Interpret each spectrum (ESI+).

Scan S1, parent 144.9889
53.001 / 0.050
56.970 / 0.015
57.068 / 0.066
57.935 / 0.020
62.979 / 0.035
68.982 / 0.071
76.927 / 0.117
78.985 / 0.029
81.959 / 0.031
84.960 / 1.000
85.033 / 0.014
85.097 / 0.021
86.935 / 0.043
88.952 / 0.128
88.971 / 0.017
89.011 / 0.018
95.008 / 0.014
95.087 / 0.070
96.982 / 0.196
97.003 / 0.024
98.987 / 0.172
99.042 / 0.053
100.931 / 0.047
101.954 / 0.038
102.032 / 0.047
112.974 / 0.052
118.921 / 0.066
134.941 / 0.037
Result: Likely inorganic or metal-containing ion. (p = 0.65). Observed at 5.0 min.

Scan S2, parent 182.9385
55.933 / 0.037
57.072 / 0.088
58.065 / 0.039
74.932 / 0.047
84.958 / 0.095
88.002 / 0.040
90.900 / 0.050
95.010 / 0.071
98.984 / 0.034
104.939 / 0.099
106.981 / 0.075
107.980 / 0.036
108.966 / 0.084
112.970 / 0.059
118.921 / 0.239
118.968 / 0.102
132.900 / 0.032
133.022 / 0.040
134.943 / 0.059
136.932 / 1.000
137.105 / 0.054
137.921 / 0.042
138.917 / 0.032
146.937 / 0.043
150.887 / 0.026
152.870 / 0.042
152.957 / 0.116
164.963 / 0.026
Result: Likely inorganic or metal-containing ion. (p = 0.65). Observed at 5.0 min.

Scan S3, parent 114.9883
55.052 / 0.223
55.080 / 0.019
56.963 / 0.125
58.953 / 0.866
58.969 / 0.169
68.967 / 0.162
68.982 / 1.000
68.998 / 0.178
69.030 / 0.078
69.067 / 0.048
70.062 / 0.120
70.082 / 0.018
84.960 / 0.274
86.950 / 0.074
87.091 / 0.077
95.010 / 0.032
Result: Likely inorganic or metal-containing ion. (p = 0.80). Observed at 5.0 min.

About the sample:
Sample origin: Mus musculus
Instrument: 6545 Q-TOF LC/MS
Material: bronchoalveolar lavage fluid
Latitude and longitude as deposited: 40.00 N, 83.02 W
Extract: chloroform-methanol-water (1:3:1)
Treatment: ARDS, sham treatment
Health: ARDS
Study: Untargeted metabolomics of mice BALF (treatment of ARDS with EVs) (POS mode 1E4 1E3)
